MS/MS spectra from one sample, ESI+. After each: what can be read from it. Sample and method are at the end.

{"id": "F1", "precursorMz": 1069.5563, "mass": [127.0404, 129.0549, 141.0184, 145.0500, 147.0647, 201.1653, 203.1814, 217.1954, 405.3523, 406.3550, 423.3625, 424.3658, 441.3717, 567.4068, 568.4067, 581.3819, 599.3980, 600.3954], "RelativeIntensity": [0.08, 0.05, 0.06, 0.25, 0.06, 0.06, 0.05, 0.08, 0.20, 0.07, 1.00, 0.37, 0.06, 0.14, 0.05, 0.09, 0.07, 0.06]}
Fragments: 423.3625 C30H47O+, 405.3523 C30H45+, 217.1954 C16H25+, 145.0500 C6H9O4+. [M+H]+ of C54H84O21; probably Soyasaponin bg, CC1=C(O)C(=O)CC(OC2CC(C)(C)CC3C4=CCC5C6(C)CCC(OC7OC(C(=O)O)C(O)C(O)C7OC7OC(CO)C(O)C(O)C7OC7OC(C)C(O)C(O)C7O)C(C)(CO)C6CCC5(C)C4(C)CCC23C)O1 or a near isomer. Confidence 0.71. It comes off at 337 s.
Possible structures for C54H84O21 [M+H]+ (probability): Soyasaponin bg, CC1=C(O)C(=O)CC(OC2CC(C)(C)CC3C4=CCC5C6(C)CCC(OC7OC(C(=O)O)C(O)C(O)C7OC7OC(CO)C(O)C(O)C7OC7OC(C)C(O)C(O)C7O)C(C)(CO)C6CCC5(C)C4(C)CCC23C)O1 (71%) | not listed (29%)

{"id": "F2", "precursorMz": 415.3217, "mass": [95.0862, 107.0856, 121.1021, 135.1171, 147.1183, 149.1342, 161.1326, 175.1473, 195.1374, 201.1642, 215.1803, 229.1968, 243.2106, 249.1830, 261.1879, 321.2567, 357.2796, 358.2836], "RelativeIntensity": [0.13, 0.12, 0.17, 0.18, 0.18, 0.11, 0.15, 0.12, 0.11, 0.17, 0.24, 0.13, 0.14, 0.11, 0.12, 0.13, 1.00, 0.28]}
Assigned ions: 357.2796 C24H37O2+, 215.1803 C16H23+, 147.1183 C11H15+, 135.1171 C10H15+. [M+H-2H2O]+ of C27H46O5; a weak lead is CC(CCC(=O)OCCCO)C1CCC2C3CCC4CC(O)CCC4(C)C3CC(O)C12C or something close to it. Confidence 0.61. It comes off at 337 s.
Possible structures (probability): CC(CCC(=O)OCCCO)C1CCC2C3CCC4CC(O)CCC4(C)C3CC(O)C12C as [M+H-2H2O]+ (31%) | CC(CCC(=O)OCCCO)C1CCC2C3C(O)CC4CC(O)CCC4(C)C3CCC12C as [M+H-2H2O]+ (14%) | C=CCOC(=O)CCC(C)C1CCC2C3CCC4CC(O)CCC4(C)C3CC(O)C12C as [M+H-H2O]+ (7%) | COCCOC(=O)CCC(C)C1CCC2C3CCC4CC(O)CCC4(C)C3CC(O)C12C as [M+H-2H2O]+ (3%) | not listed (45%)

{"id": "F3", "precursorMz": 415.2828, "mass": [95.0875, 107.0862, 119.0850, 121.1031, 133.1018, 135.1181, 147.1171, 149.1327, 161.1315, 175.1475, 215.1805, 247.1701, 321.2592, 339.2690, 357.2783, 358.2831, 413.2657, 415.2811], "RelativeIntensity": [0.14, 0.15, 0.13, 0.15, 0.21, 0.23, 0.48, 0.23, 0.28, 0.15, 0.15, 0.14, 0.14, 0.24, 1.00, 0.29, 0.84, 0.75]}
Peaks explained: 357.2783 C22H38NaO2+, 339.2690 C24H35O+, 149.1327 C11H17+, 147.1171 C11H15+, 135.1181 C10H15+, 133.1018 C10H13+. [M+Na]+ of C24H40O4; probably Deoxycholic acid, CC(CCC(=O)O)C1CCC2C3CCC4CC(O)CCC4(C)C3CC(O)C12C or a near isomer. Likely class: Steroids and steroid derivatives. Confidence 0.87. It comes off at 342 s.
Possible structures for C24H40O4 [M+Na]+ (probability): Deoxycholic acid, CC(CCC(=O)O)C1CCC2C3CCC4CC(O)CCC4(C)C3CC(O)C12C (38%) | ChenoDeoxyCholic acid, CC(CCC(=O)O)C1CCC2C3C(O)CC4CC(O)CCC4(C)C3CCC12C (8%) | CC(CCC(=O)O)C1CCC2C3CCC4CC(O)CCC4(C)C3C(O)CC12C (6%) | 1beta,3alpha-Dihydroxy-5beta-cholan-24-oic Acid, CC(CCC(=O)O)C1CCC2C3CCC4CC(O)CC(O)C4(C)C3CCC12C (4%) | Avideoxycholic acid, CC(CCC(=O)O)C1C(O)CC2C3CCC4CC(O)CCC4(C)C3CCC21C (3%) | not listed (41%)

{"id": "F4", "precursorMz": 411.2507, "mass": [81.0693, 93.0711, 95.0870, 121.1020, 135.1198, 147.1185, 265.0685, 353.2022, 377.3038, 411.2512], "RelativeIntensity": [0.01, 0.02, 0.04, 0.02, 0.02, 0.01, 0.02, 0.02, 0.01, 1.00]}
Composition C24H36NaO4+; not identified further. This scan alone may not settle the call. It comes off at 348 s.

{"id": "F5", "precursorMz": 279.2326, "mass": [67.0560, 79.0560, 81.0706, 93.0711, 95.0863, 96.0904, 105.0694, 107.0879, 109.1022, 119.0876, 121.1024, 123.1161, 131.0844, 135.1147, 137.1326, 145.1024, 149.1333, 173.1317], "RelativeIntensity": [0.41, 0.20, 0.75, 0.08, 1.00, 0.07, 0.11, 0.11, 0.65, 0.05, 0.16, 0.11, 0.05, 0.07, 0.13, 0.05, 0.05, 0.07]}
Fragment formulas: 121.1024 C9H13+, 109.1022 C8H13+, 95.0863 C7H11+, 81.0706 C6H9+. Probably FA 18:3, C18H30O2, as [M+H]+. Confidence 0.81. It comes off at 388 s.

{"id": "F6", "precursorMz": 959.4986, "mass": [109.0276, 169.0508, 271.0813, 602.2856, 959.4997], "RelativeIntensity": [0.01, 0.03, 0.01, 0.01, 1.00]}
Ion C49H76NaO17+, likely [M+Na]+ of C49H76O17; structure open. This ion alone may not settle the call. Confidence 0.88. It comes off at 399 s.

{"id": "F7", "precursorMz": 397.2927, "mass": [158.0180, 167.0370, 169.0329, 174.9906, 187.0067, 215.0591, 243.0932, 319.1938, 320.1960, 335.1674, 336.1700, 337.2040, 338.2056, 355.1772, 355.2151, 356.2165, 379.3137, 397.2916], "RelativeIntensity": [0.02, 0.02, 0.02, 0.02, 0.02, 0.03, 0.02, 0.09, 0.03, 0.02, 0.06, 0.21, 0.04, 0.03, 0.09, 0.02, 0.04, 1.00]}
Composition C21H42NaO5+; not identified further. This ion alone may not settle the call. It comes off at 410 s.

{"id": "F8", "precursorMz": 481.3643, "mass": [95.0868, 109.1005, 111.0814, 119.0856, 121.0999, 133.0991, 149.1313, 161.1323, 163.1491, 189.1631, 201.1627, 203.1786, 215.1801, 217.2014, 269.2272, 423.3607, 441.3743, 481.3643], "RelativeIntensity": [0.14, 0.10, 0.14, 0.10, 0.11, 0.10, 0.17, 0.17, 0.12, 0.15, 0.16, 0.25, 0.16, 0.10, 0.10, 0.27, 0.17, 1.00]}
Ion C30H50NaO3+, likely [M+Na]+ of C30H50O3; structure open. Confidence 0.84. It comes off at 440 s.

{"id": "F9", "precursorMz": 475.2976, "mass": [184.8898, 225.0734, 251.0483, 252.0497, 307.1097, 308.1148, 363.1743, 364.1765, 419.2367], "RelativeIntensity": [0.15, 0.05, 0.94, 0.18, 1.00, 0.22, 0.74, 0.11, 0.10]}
Peaks explained: 307.1097 C16H20O4P+, 251.0483 C12H12O4P+. Ion C28H44O4P+, likely [M+H]+ of C28H43O4P; structure open. Likely class: Organic phosphoric acids and derivatives. Confidence 0.90. It comes off at 503 s.
Possible structures for C28H43O4P [M+H]+ (probability): bis(2,4-ditert-butylphenyl) hydrogen phosphate, CC(C)(C)c1ccc(OP(=O)(O)Oc2ccc(C(C)(C)C)cc2C(C)(C)C)c(C(C)(C)C)c1 (30%) | bis(2,6-ditert-butylphenyl) hydrogen phosphate, CC(C)(C)c1cccc(C(C)(C)C)c1OP(=O)(O)Oc1c(C(C)(C)C)cccc1C(C)(C)C (7%) | CC(C)(C)CC(C)(C)c1ccc(OP(=O)(O)Oc2ccc(C(C)(C)CC(C)(C)C)cc2)cc1 (4%) | bis(3,5-ditert-butylphenyl) hydrogen phosphate, CC(C)(C)c1cc(OP(=O)(O)Oc2cc(C(C)(C)C)cc(C(C)(C)C)c2)cc(C(C)(C)C)c1 (3%) | not listed (56%)

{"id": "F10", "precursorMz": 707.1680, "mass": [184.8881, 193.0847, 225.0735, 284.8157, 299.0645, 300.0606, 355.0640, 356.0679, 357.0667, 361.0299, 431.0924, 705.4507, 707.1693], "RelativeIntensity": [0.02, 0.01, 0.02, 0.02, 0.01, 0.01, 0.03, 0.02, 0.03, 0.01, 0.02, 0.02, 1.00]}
Reads as siloxane background ion. This scan alone may not settle the call. Confidence 0.93. It comes off at 573 s.

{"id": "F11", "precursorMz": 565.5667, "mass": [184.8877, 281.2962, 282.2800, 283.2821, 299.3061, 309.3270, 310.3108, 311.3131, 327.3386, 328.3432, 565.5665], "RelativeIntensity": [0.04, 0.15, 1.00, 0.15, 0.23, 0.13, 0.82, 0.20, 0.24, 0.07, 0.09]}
Fragments: 327.3386 C20H43N2O+, 310.3108 C20H40NO+, 299.3061 C18H39N2O+, 282.2800 C18H36NO+. [M+H]+ of C36H72N2O2; probably N-[2-(hexadecanoylamino)ethyl]octadecanamide, CCCCCCCCCCCCCCCCCC(=O)NCCNC(=O)CCCCCCCCCCCCCCC or a near isomer. Confidence 0.73. It comes off at 592 s.
Possible structures for C36H72N2O2 [M+H]+ (probability): N-[2-(hexadecanoylamino)ethyl]octadecanamide, CCCCCCCCCCCCCCCCCC(=O)NCCNC(=O)CCCCCCCCCCCCCCC (73%) | not listed (27%)

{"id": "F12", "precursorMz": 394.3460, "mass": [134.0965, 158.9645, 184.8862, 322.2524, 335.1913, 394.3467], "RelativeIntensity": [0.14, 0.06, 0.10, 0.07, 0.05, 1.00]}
Composition C28H44N+; not identified further. This scan alone may not settle the call. It comes off at 600 s.

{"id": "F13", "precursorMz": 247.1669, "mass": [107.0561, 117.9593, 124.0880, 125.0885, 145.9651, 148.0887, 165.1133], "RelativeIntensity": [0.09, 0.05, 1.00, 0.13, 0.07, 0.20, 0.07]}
Best ion formula, uncertain: C12H19N6+. This spectrum alone may not be enough to confirm it. Confidence 0.64. It comes off at 604 s.

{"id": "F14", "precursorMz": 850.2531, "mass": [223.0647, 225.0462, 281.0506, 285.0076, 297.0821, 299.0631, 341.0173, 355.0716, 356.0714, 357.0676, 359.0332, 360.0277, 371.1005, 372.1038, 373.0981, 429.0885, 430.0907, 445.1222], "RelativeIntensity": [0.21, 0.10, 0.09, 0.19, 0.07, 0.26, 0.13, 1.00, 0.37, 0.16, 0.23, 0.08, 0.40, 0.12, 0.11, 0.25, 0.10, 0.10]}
Reads as siloxane background ion. Confidence 0.95. It comes off at 630 s.

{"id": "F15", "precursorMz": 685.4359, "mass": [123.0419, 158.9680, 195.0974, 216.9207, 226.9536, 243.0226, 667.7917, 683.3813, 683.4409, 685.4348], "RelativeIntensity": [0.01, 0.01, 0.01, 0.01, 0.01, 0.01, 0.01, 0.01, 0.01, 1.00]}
Composition C42H63NaO4P+; not identified further. This ion alone may not settle the call. It comes off at 677 s.

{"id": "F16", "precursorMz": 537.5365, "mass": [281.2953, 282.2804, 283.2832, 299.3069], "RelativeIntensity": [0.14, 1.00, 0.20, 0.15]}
Ion C34H69N2O2+, likely [M+H]+ of C34H68N2O2; structure open. This scan alone may not settle the call. Confidence 0.73. It comes off at 689 s.
Possible structures for C34H68N2O2 [M+H]+ (probability): N-[2-(hexadecanoylamino)ethyl]hexadecanamide, CCCCCCCCCCCCCCCC(=O)NCCNC(=O)CCCCCCCCCCCCCCC (32%) | 2-hexyl-N-[2-(2-hexyldecanoylamino)ethyl]decanamide, CCCCCCCCC(CCCCCC)C(=O)NCCNC(=O)C(CCCCCC)CCCCCCCC (5%) | not listed (63%)

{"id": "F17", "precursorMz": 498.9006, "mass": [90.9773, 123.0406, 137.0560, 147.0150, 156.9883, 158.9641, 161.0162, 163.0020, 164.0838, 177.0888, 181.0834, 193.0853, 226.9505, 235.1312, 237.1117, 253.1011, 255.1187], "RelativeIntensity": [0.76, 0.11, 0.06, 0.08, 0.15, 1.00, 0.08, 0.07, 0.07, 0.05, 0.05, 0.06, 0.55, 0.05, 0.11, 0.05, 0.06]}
Reads as inorganic or metal-containing ion. Confidence 0.80. It comes off at 695 s.

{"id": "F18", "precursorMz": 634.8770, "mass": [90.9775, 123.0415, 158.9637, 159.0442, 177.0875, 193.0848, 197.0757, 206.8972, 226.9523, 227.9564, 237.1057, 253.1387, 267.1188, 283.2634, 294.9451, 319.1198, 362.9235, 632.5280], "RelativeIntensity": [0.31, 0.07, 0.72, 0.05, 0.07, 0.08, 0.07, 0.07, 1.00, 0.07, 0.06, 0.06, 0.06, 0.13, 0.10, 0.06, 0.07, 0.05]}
Reads as inorganic or metal-containing ion. Confidence 0.80. It comes off at 707 s.

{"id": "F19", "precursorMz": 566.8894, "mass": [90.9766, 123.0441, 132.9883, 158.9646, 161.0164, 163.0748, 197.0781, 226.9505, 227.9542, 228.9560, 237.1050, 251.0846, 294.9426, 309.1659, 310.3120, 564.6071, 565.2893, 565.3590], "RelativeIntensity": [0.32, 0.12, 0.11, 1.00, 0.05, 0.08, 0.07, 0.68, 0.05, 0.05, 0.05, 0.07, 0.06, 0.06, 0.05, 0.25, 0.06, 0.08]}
Reads as inorganic or metal-containing ion. Confidence 0.80. It comes off at 713 s.

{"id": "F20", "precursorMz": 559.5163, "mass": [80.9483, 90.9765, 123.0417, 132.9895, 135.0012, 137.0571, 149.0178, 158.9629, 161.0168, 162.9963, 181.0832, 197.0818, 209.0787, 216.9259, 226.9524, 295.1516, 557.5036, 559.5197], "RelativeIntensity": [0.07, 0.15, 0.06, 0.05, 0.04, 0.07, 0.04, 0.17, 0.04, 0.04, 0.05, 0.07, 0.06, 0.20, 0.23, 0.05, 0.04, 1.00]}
Reads as inorganic or metal-containing ion. Confidence 0.80. It comes off at 715 s.

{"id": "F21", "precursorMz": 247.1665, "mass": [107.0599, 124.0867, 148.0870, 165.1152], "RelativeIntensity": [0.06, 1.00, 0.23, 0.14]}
Fragments: 148.0870 C8H10N3+, 124.0867 C6H10N3+. Best ion formula, uncertain: C12H19N6+. Confidence 0.74. It comes off at 719 s.

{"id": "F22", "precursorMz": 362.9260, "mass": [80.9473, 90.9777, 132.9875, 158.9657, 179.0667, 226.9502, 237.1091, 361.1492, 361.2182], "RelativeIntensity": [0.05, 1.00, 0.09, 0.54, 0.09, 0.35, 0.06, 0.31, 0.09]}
Reads as inorganic or metal-containing ion. Confidence 0.80. It comes off at 724 s.

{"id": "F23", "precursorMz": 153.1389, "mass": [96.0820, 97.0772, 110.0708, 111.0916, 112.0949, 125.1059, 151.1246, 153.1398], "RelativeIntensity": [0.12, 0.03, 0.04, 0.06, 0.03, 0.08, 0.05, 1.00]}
Neutral losses: C3H6 to 111.0916, C4H8 to 97.0772. Composition C9H17N2+; not identified further. This scan alone may not settle the call. It comes off at 727 s.

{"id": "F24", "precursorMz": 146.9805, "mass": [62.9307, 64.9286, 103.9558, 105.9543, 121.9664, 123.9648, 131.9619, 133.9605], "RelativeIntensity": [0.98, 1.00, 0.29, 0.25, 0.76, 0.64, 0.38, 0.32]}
Reads as inorganic or metal-containing ion. Confidence 0.80. It comes off at 729 s.

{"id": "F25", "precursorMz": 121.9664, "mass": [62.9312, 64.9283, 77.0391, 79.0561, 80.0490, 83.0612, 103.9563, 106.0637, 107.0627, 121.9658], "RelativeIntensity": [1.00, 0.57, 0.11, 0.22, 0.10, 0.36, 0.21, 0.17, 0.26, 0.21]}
Reads as inorganic or metal-containing ion. Confidence 0.80. It comes off at 729 s.

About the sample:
Species: Acinonyx jubatus
Mass spectrometer: maXis
Preparation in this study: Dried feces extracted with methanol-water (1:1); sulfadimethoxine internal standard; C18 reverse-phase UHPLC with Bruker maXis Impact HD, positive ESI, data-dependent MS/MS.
Method: C18 positive ESI maXis
Time: Day 9
Health: unhealthy
Material: feces
Project: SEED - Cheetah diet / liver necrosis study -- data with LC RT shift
